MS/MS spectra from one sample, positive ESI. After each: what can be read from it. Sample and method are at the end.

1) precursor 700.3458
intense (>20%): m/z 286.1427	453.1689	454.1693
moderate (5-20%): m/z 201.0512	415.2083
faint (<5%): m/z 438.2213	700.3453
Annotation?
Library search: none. No confident formula. Elutes at 0.7 min.

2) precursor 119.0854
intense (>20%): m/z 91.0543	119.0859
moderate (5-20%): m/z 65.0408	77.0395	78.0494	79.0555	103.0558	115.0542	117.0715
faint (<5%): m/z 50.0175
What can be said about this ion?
Best ion formula, uncertain: C9H11+. This spectrum alone may not be enough to confirm it. Confidence 0.77. Elutes at 0.8 min.
Fragment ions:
- 77.0395: C6H5+ (C3H6 lost)
- 79.0555: C6H7+ (C3H4 lost)
- 91.0543: C7H7+ (C2H4 lost)
- 119.0859: C9H11+ precursor

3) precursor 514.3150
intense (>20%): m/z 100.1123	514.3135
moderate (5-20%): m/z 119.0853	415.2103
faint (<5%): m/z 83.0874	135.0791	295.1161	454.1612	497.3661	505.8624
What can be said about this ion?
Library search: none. No confident formula. Low-mass fragments fit 119.0853 C9H11+, 100.1123 C6H14N+. Elutes at 0.8 min.

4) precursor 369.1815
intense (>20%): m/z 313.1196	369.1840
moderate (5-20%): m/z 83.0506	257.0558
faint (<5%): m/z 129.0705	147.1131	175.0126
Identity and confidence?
Best ion formula, uncertain: C21H25N2O4+. Confidence 0.73. Elutes at 0.8 min.
Fragment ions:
- 257.0558: C13H9N2O4+
- 313.1196: C17H17N2O4+ (C4H8 lost)
- 369.1840: C21H25N2O4+ precursor

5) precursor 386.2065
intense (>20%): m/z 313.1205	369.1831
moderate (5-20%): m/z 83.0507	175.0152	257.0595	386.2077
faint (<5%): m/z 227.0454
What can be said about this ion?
Best ion formula, uncertain: C19H33NO5P+. Confidence 0.57. Elutes at 0.8 min.
Fragment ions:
- 175.0152: C6H8O4P+
- 257.0595: C11H14O5P+
- 313.1205: C15H22O5P+ (C4H11N lost)
- 369.1831: C19H30O5P+ (NH3 lost)
- 386.2077: C19H33NO5P+ precursor

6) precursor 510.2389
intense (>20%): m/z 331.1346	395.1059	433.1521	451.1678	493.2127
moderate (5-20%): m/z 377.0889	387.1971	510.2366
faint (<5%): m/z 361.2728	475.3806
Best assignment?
Likely formula C22H38O8P2 ([M+NH4]+, ion C22H42NO8P2+). Confidence 0.82. Elutes at 0.9 min.
Fragment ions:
- 433.1521: C19H31O7P2+ (C3H11NO lost)
- 451.1678: C19H33O8P2+ (C3H9N lost)
- 493.2127: C22H39O8P2+ (NH3 lost)
- 510.2366: C22H42NO8P2+ precursor

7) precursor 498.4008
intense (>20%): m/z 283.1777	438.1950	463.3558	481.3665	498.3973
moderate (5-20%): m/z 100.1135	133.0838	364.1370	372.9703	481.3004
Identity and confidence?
Best ion formula, uncertain: C25H56NO8+. This spectrum alone may not be enough to confirm it. Elutes at 0.9 min.

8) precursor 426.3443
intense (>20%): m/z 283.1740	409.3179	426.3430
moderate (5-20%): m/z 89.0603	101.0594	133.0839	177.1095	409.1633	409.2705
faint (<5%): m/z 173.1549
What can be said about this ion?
Likely formula C21H44O7 ([M+NH4]+, ion C21H48NO7+). Likely class: Organooxygen compounds. Confidence 0.78. Elutes at 0.9 min.
Chance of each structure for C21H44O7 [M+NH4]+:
- 0.52 CCCCCCCCCOCCOCCOCCOCCOCCOCCO
- 0.48 none of these
Fragment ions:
- 89.0603: C4H9O2+
- 101.0594: C5H9O2+
- 173.1549: C10H21O2+
- 283.1740: C12H27O7+
- 409.3179: C21H45O7+ (NH3 lost)
- 426.3430: C21H48NO7+ precursor

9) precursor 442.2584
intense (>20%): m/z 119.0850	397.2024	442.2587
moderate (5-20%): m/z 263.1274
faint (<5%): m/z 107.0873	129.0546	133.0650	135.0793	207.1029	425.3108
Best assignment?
Best ion formula, uncertain: C26H36NO5+. Confidence 0.56. Elutes at 0.9 min.
Fragment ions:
- 119.0850: C9H11+
- 129.0546: C6H9O3+
- 133.0650: C9H9O+
- 207.1029: C12H15O3+
- 263.1274: C15H19O4+
- 397.2024: C24H29O5+ (C2H7N lost)
- 442.2587: C26H36NO5+ precursor

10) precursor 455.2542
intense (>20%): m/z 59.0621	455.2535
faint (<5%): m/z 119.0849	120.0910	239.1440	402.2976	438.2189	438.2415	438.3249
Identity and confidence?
Ion formula C26H35N2O5+; adduct and structure open. This ion alone may not settle the call. Elutes at 0.9 min.

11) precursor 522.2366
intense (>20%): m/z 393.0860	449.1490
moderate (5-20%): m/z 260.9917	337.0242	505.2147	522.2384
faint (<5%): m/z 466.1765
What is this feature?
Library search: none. Tentative formulas, best first: C23H40NO10S+ (100% of fragment height). Elutes at 1.0 min.

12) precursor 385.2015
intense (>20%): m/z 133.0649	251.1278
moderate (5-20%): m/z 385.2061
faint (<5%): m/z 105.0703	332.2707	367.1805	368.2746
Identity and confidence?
Likely formula C23H28O5 ([M+H]+, ion C23H29O5+). Confidence 0.85. Elutes at 1.0 min.
Fragment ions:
- 133.0649: C9H9O+
- 251.1278: C14H19O4+

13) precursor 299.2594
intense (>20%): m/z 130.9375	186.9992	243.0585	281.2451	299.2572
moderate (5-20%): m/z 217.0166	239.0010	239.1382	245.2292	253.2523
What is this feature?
Best ion formula, uncertain: C18H35O3+. Elutes at 1.0 min.

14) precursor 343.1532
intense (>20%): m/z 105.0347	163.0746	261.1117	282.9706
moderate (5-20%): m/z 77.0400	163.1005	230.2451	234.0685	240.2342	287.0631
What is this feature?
[M+H]+ of C20H22O5; probably Di(propylene glycol) dibenzoate, CC(COCC(C)OC(=O)c1ccccc1)OC(=O)c1ccccc1 or a near isomer. A better scan would help confirm this. Confidence 0.71. Elutes at 1.0 min.
Chance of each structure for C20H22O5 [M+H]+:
- 0.35 Di(propylene glycol) dibenzoate, CC(COCC(C)OC(=O)c1ccccc1)OC(=O)c1ccccc1
- 0.07 2-(2-benzoyloxypropoxy)propyl benzoate, CC(COC(=O)c1ccccc1)OCC(C)OC(=O)c1ccccc1
- 0.05 3-(2-benzoyloxypropoxy)propyl benzoate, CC(COCCCOC(=O)c1ccccc1)OC(=O)c1ccccc1
- 0.53 none of these
Fragment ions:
- 105.0347: C7H5O+
- 163.0746: C10H11O2+
- 261.1117: C15H17O4+ (C5H6O lost)

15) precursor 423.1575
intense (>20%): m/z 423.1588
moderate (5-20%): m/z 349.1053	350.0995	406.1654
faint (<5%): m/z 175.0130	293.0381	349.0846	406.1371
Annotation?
Best ion formula, uncertain: C23H28KO5+. This ion alone may not settle the call. Elutes at 1.0 min.

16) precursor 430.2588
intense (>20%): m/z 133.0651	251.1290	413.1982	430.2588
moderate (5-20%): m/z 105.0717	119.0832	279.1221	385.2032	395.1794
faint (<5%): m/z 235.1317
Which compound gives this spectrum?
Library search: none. Tentative formulas, best first: C25H36NO5+ (67% of fragment height). Assuming C25H36NO5+: main product ions: 385.2032 C23H29O5+, 279.1221 C15H19O5+, 251.1290 C14H19O4+, 235.1317 C14H19O3+, 133.0651 C9H9O+. Losses from the precursor: C2H7N to 385.2032. Elutes at 1.0 min.

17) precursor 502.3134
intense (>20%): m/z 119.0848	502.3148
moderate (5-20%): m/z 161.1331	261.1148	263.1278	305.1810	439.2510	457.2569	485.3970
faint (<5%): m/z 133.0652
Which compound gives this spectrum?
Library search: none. No confident formula. Losses from the precursor: C2H7N to 457.2569. Low-mass fragments fit 161.1331 C12H17+. Elutes at 1.0 min.

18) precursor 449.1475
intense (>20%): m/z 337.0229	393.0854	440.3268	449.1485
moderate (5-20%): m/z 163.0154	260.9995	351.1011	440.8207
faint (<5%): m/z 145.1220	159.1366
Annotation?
Best ion formula, uncertain: C19H31O8P2+. A better scan would help confirm this. Confidence 0.62. Elutes at 1.1 min.
Chance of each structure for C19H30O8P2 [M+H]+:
- 0.28 CC(C)(C)c1ccc(OP2(=O)OCC3(COP(=O)(O)OC3)CO2)c(C(C)(C)C)c1
- 0.72 none of these
Fragment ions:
- 145.1220: C8H17O2+
- 163.0154: C5H8O4P+
- 337.0229: C11H15O8P2+
- 393.0854: C15H23O8P2+ (C4H8 lost)
- 449.1485: C19H31O8P2+ precursor

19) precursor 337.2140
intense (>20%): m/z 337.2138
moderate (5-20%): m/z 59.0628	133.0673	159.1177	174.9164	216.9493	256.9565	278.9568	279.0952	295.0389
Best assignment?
Best ion formula, uncertain: C18H34KO3+. This ion alone may not settle the call. Elutes at 1.1 min.

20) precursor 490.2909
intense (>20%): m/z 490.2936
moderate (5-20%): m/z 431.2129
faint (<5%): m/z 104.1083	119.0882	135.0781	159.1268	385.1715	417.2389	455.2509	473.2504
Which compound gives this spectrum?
Best ion formula, uncertain: C22H46NNaO7P+. A better scan would help confirm this. Elutes at 1.1 min.

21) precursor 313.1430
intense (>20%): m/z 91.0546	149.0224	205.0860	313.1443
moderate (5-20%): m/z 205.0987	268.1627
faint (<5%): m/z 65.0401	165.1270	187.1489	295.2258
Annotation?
[M+H]+ of C19H20O4; probably Benzyl butyl phthalate, CCCCOC(=O)c1ccccc1C(=O)OCc1ccccc1 or a near isomer. Likely class: Benzene and substituted derivatives. Confidence 0.81. Elutes at 1.1 min.
Chance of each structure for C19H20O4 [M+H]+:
- 0.47 Benzyl butyl phthalate, CCCCOC(=O)c1ccccc1C(=O)OCc1ccccc1
- 0.53 none of these
Fragment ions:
- 91.0546: C7H7+
- 149.0224: C8H5O3+
- 205.0860: C12H13O3+
- 313.1443: C19H21O4+ precursor

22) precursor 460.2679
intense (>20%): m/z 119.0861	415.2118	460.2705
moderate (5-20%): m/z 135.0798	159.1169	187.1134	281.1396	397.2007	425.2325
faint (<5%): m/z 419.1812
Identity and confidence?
Likely formula C26H34O6 ([M+NH4]+, ion C26H38NO6+). A better scan would help confirm this. Confidence 0.75. Elutes at 1.2 min.
Fragment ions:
- 119.0861: C9H11+
- 135.0798: C9H11O+
- 159.1169: C12H15+
- 187.1134: C13H15O+
- 281.1396: C15H21O5+
- 397.2007: C24H29O5+ (C2H9NO lost)
- 415.2118: C24H31O6+ (C2H7N lost)
- 425.2325: C26H33O5+ (H2O + NH3 lost)
- 460.2705: C26H38NO6+ precursor

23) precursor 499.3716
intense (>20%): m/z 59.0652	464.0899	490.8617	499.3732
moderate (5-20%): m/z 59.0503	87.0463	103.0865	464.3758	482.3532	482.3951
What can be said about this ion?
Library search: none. No confident formula. Low-mass fragments fit 103.0865 C4H11N2O+, 59.0503 C3H7O+. Elutes at 1.2 min.

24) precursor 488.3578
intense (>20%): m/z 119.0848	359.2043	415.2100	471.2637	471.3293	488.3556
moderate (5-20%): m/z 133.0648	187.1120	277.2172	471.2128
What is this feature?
Ion formula C26H50NO7+; adduct and structure open. A better scan would help confirm this. Elutes at 1.2 min.

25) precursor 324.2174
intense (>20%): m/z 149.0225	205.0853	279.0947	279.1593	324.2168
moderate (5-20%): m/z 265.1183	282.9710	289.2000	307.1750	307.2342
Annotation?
Best ion formula, uncertain: C18H30NO4+. A better scan would help confirm this. Confidence 0.89. Elutes at 1.2 min.
Fragment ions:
- 149.0225: C8H5O3+
- 279.1593: C16H23O4+ (C2H7N lost)
- 324.2168: C18H30NO4+ precursor

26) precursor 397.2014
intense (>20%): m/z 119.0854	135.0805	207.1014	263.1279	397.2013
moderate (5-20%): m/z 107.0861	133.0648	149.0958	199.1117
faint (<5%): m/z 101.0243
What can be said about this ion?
Best ion formula, uncertain: C24H29O5+. Confidence 0.58. Elutes at 1.2 min.
Chance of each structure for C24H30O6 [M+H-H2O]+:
- 0.10 Dimethyldibenzylidene sorbitol, Cc1ccc(C2OC3COC(c4ccc(C)c(C)c4)OC3C(C(O)CO)O2)cc1C
- 0.03 Cc1cc(C)cc(C2OC3COC(c4cc(C)cc(C)c4)OC3C(C(O)CO)O2)c1
- 0.87 none of these
Fragment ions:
- 101.0243: C4H5O3+
- 107.0861: C8H11+
- 119.0854: C9H11+
- 133.0648: C9H9O+
- 135.0805: C9H11O+
- 149.0958: C10H13O+
- 199.1117: C14H15O+
- 207.1014: C12H15O3+
- 263.1279: C15H19O4+
- 397.2013: C24H29O5+ precursor

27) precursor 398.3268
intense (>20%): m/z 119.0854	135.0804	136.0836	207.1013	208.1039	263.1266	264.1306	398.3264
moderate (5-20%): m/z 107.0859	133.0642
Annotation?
Best ion formula, uncertain: C23H44NO4+. Confidence 0.57. Elutes at 1.2 min.
Fragment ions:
- 107.0859: C8H11+
- 119.0854: C9H11+
- 133.0642: C9H9O+
- 135.0804: C9H11O+
- 207.1013: C12H15O3+
- 398.3264: C23H44NO4+ precursor

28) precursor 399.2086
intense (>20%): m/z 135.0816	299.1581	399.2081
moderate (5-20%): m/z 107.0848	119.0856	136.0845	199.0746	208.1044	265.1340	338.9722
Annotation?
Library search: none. No confident formula. Low-mass fragments fit 135.0816 C9H11O+, 119.0856 C9H11+. Elutes at 1.2 min.

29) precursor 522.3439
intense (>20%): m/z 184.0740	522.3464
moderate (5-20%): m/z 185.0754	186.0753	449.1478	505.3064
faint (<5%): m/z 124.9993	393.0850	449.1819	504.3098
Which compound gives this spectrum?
Best ion formula, uncertain: C26H51NO7P+. The selected precursor is its M+2 isotope peak. Confidence 0.52. Elutes at 1.3 min.

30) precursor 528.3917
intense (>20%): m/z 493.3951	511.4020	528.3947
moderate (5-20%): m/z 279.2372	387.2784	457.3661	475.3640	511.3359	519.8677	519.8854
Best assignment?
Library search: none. No confident formula. Elutes at 1.3 min.

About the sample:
Organism: Homo sapiens
Study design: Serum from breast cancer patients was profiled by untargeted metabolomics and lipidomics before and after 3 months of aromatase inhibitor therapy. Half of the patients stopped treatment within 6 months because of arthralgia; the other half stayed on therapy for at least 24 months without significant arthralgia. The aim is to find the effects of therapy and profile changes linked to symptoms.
Sample: treatment: aromatase inhibitor therapy; method: positive mode; clinical group: stopped therapy within 6 months due to arthralgia; time: 3 months; material: serum
Dataset: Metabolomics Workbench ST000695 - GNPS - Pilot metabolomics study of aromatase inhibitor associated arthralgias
